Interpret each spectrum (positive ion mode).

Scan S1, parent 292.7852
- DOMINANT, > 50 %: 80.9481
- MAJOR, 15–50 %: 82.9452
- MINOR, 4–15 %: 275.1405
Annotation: Likely inorganic or metal-containing ion. It comes off at 1.0 min.

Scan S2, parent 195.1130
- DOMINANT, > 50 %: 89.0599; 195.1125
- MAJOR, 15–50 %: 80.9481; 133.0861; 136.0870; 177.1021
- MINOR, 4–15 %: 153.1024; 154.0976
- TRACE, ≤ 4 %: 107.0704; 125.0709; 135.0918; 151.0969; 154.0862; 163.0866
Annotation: C10H15N2O2+; most likely C10H14N2O2 as [M+H]+. No structure assigned. It comes off at 1.0 min.
Fragment ions: 153.1024 C8H13N2O+ (C2H2O lost); 177.1021 C10H13N2O+ (H2O lost); 195.1125 precursor

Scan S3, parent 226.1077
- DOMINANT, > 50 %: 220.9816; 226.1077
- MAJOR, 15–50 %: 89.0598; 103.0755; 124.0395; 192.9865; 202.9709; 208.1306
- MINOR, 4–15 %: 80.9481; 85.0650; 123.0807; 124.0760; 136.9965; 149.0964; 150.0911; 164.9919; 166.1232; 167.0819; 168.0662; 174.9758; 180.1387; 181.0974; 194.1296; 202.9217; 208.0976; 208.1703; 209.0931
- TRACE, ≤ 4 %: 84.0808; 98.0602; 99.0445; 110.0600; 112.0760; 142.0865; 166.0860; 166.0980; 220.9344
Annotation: The ion is C11H16NO4+. A better scan would help confirm this. It comes off at 1.1 min.

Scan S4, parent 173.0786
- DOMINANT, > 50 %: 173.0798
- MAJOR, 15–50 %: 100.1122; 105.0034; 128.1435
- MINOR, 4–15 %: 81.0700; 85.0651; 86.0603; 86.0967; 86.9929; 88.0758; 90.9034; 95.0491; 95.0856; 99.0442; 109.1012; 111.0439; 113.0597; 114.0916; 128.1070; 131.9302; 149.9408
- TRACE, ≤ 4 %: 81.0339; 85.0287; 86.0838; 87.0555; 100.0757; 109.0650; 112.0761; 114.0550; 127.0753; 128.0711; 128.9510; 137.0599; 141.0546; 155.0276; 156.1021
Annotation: Low-mass fragments fit 128.0711 C6H10NO2+, 114.0550 C5H8NO2+, 100.0757 C5H10NO+, 99.0442 C5H7O2+. It comes off at 1.1 min.

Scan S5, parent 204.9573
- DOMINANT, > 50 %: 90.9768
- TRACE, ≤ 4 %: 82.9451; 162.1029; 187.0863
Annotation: Likely inorganic or metal-containing ion. It comes off at 1.1 min.

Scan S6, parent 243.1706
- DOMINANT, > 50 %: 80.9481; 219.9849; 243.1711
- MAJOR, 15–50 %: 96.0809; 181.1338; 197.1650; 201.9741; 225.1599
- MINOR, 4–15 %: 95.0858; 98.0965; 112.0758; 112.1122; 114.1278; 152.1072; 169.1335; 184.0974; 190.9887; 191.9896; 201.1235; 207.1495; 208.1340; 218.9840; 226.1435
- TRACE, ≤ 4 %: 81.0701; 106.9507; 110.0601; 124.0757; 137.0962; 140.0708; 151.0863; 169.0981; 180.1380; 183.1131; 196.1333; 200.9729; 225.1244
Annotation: Best ion formula, uncertain: C12H23N2O3+. It comes off at 1.2 min.

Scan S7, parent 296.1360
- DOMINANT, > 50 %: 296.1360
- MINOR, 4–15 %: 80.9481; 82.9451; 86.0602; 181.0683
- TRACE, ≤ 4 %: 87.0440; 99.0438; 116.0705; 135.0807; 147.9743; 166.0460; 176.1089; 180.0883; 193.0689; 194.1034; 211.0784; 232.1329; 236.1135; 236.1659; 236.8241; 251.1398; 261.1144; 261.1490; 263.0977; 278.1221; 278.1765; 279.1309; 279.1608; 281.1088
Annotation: Low-mass fragments fit 135.0807 C9H11O+, 116.0705 C5H10NO2+, 99.0438 C5H7O2+, 87.0440 C4H7O2+, 86.0602 C4H8NO+. It comes off at 1.2 min.

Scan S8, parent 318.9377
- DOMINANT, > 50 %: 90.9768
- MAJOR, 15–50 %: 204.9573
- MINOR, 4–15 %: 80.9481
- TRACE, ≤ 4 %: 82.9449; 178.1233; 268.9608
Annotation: Likely inorganic or metal-containing ion. It comes off at 1.3 min.

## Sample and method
Source given for the study: Ocean Environmental Samples
Instrument: Q Exactive
Sample: method: Q Exactive
Dataset: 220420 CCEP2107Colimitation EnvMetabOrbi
